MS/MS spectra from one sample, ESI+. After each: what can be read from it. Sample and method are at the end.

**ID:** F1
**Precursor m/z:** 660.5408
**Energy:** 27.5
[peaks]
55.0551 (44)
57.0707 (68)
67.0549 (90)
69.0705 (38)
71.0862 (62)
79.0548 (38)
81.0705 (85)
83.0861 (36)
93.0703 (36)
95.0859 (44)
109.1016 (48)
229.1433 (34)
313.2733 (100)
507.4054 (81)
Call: Best ion formula, uncertain: C37H74NO8+.

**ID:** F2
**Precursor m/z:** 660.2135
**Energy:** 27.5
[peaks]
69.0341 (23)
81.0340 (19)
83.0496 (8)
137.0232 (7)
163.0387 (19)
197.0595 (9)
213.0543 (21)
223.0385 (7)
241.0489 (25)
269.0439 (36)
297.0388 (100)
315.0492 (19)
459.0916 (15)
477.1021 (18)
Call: Best ion formula, uncertain: C28H38NO17+.

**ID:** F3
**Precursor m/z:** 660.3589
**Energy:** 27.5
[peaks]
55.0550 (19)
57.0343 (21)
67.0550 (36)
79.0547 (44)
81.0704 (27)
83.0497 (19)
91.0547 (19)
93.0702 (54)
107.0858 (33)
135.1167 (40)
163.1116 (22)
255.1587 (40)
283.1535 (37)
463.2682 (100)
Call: Ion C32H54NO13+, likely [M+NH4]+ of C32H50O13; structure open.

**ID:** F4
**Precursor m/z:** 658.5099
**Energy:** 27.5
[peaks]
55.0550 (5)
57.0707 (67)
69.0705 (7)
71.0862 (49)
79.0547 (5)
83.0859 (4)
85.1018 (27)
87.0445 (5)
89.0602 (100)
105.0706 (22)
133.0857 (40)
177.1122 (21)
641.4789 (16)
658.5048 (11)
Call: [M+NH4]+ of C33H68O11; a weak lead is C13-Alcohol-10-ethoxylate, CCCCCCCCCCCCCOCCOCCOCCOCCOCCOCCOCCOCCOCCOCCO or something close to it.
Possible structures for C33H68O11 [M+NH4]+ (probability): C13-Alcohol-10-ethoxylate, CCCCCCCCCCCCCOCCOCCOCCOCCOCCOCCOCCOCCOCCOCCO, p=0.38 | CC(C)CCCCCCCCCCOCCOCCOCCOCCOCCOCCOCCOCCOCCOCCO, p=0.04 | something else, p=0.58

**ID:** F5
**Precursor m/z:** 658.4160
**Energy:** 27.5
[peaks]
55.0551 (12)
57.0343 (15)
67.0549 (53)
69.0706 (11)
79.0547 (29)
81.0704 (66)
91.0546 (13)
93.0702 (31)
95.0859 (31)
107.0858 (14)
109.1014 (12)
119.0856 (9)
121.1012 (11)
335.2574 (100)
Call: Ion C34H60NO11+, likely [M+NH4]+ of C34H56O11; structure open.

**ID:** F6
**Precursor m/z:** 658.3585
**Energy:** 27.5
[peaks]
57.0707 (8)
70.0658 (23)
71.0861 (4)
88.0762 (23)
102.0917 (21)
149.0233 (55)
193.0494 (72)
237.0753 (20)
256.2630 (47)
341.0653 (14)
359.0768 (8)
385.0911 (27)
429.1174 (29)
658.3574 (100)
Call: Tentative formulas, best first: C36H52NO10+ 0.63. Low-mass fragments fit 102.0917 C5H12NO+, 88.0762 C4H10NO+.

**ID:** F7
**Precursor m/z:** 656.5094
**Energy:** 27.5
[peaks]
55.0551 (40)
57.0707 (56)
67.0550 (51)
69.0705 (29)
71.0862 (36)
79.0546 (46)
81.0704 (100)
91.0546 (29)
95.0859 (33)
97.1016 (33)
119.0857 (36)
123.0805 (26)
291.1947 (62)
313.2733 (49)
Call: [M+NH4]+ of C37H66O8; a weak lead is CCCCCCCCCCCCCCCC(=O)OCC(CO)OC(=O)CC=CCC1C(O)CC(O)C1C=CC(O)CCCCC or something close to it. Likely class: Fatty Acyls.

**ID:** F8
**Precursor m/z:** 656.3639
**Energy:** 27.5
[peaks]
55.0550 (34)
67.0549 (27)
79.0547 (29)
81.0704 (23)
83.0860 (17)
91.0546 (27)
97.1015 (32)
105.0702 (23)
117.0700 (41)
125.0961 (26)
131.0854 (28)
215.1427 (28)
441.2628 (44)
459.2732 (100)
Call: Ion C33H54NO12+, likely [M+NH4]+ of C33H50O12; structure open.

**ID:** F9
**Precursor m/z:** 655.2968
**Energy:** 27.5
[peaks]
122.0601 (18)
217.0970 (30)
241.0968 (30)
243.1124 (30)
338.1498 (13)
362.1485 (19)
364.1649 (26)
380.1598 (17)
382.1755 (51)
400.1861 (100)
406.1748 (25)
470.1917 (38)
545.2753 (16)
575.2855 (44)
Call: Tentative formulas, best first: C33H43N4O10+ 0.27. Low-mass fragments fit 122.0601 C7H8NO+.

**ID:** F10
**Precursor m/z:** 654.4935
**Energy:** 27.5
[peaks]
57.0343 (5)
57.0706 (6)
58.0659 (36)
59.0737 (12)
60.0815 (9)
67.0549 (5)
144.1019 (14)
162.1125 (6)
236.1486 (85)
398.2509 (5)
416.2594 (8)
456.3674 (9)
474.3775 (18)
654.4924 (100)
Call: Low-mass fragments fit 162.1125 C7H16NO3+, 144.1019 C7H14NO2+.

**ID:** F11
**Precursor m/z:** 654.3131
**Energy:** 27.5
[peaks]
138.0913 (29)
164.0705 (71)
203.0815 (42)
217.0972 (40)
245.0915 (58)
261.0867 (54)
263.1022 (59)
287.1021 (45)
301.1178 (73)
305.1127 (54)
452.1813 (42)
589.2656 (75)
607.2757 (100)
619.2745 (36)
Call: Low-mass fragments fit 138.0913 C8H12NO+.

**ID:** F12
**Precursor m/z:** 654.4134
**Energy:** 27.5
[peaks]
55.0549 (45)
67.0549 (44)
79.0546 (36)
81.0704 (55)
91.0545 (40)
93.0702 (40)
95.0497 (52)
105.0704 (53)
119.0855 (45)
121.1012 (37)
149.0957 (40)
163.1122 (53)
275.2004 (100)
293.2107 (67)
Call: Tentative formulas, best first: C35H61NO8P+ 0.22. Low-mass fragments fit 163.1122 C11H15O+, 119.0855 C9H11+, 105.0704 C8H9+, 95.0497 C6H7O+, 81.0704 C6H9+.

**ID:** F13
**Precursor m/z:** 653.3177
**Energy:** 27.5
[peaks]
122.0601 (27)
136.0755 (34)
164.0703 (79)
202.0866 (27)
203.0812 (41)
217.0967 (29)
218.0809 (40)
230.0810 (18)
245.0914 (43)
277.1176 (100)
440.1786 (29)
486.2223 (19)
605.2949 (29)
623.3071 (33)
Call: Mass differences fit CH2O to 623.3071. Low-mass fragments fit 136.0755 C8H10NO+, 122.0601 C7H8NO+. Commonly read as 136.0755 (tyrosine immonium), though other structures fit.

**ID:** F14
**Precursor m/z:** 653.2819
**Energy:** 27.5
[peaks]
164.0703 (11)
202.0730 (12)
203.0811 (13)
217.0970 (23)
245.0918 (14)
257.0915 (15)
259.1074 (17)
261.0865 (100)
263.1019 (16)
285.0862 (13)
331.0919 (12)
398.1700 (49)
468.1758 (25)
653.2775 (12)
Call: No annotation.

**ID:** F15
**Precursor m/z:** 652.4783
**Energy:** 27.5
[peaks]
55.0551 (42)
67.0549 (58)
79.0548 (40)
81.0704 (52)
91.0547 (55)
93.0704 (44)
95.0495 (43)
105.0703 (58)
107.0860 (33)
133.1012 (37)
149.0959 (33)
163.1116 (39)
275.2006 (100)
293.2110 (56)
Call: Best ion formula, uncertain: C37H66NO8+.

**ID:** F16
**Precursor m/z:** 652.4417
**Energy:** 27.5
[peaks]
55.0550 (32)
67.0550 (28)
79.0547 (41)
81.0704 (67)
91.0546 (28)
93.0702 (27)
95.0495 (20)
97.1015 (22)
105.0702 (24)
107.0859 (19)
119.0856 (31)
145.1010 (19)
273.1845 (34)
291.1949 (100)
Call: Ion C36H62NO9+, likely [M+NH4]+ of C36H58O9; structure open.

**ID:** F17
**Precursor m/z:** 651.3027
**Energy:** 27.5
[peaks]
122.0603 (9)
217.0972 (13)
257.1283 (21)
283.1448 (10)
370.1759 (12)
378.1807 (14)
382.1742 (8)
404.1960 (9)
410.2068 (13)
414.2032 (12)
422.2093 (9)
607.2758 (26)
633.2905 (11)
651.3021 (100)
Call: Tentative formulas, best first: C34H43N4O9+ 0.25. Low-mass fragments fit 122.0603 C7H8NO+.

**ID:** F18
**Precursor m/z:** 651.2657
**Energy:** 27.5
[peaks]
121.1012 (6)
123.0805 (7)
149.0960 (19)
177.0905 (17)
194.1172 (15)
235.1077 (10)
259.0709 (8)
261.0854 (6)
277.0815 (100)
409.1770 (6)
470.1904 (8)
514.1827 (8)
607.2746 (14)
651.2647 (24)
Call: Tentative formulas, best first: C33H39N4O10+ 0.25. Low-mass fragments fit 149.0960 C10H13O+, 123.0805 C8H11O+, 121.1012 C9H13+.

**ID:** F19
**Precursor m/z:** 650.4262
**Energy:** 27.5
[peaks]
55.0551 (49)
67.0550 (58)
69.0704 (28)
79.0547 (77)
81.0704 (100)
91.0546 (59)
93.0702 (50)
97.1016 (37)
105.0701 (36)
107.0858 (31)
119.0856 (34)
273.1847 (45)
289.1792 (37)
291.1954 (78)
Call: Ion C36H60NO9+, likely [M+NH4]+ of C36H56O9; structure open.

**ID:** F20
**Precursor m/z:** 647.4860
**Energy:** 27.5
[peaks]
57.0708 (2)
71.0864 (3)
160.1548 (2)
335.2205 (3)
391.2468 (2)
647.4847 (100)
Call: Best ion formula, uncertain: C37H68NaO7+.
Possible structures for C37H68O7 [M+Na]+ (probability): [4,7-di(octanoyloxy)-9-(oxolan-2-yl)nonyl] octanoate, CCCCCCCC(=O)OCCCC(CCC(CCC1CCCO1)OC(=O)CCCCCCC)OC(=O)CCCCCCC, p=0.26 | something else, p=0.74

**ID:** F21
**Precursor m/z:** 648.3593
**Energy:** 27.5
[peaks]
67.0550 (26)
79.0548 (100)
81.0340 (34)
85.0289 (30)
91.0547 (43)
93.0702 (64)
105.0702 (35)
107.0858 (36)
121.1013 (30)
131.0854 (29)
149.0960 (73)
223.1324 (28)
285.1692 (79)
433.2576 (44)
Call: Tentatively the lipid MGDG 22:4;O3 (C31H50O13, [M+NH4]+).

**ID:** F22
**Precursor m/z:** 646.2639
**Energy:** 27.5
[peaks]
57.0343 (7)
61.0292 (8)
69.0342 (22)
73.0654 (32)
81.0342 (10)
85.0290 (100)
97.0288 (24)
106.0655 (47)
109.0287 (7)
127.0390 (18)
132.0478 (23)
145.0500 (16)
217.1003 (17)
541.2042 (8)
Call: Low-mass fragments fit 127.0390 C6H7O3+, 106.0655 C7H8N+, 97.0288 C5H5O2+, 85.0290 C4H5O2+, 73.0654 C4H9O+.

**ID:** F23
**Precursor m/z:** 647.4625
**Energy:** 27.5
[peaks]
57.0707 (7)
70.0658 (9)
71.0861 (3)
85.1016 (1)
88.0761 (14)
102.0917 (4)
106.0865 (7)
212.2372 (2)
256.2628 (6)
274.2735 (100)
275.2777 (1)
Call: Tentative formulas, best first: C37H63N2O7+ 0.71. Low-mass fragments fit 106.0865 C4H12NO2+, 88.0761 C4H10NO+.

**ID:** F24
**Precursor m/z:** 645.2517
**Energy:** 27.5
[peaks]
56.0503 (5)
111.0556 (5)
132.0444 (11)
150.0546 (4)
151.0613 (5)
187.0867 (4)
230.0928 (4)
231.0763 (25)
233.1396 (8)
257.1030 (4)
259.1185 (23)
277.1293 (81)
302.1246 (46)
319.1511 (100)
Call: Tentative formulas, best first: C27H42N4O12P+ 0.09. Low-mass fragments fit 111.0556 C5H7N2O+.

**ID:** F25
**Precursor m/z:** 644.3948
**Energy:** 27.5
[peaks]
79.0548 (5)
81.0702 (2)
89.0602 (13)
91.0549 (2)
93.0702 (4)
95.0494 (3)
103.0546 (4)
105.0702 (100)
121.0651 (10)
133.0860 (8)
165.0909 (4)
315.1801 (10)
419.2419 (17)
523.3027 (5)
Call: Tentative formulas, best first: C40H54NO6+ 0.67. Low-mass fragments fit 133.0860 C6H13O3+, 121.0651 C8H9O+, 105.0702 C8H9+, 89.0602 C4H9O2+.

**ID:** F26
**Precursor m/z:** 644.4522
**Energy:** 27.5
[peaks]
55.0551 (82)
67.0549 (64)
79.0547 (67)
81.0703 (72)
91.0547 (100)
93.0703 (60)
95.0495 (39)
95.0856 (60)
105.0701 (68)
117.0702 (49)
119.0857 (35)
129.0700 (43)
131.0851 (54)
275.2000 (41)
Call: Best ion formula, uncertain: C38H62NO7+.

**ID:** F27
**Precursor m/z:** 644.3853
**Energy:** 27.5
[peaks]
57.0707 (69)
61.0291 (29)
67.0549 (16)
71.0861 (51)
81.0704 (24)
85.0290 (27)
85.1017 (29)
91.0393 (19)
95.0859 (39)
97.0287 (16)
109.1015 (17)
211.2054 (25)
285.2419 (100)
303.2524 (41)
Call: Best ion formula, uncertain: C29H58NO14+.

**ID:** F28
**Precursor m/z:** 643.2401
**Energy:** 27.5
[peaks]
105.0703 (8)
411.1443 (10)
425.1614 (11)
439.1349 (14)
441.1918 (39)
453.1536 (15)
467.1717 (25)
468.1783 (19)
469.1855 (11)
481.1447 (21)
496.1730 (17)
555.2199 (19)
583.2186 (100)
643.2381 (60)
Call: Best ion formula, uncertain: C34H35N4O9+.

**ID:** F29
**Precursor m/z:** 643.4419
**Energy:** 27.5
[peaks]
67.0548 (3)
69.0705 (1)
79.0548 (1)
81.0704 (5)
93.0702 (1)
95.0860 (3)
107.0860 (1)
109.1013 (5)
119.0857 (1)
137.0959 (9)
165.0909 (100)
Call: Tentative formulas, best first: C35H63O10+ 0.82. If right, neutral C35H62O10, [M+H]+. Low-mass fragments fit 137.0959 C9H13O+, 109.1013 C8H13+.

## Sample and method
Source given for the study: Alsophila spinulosa
Acquired on: Q Exactive
Project: Reference metabolome of Alsophila spinulosa, several tissues, redundant spectra removed
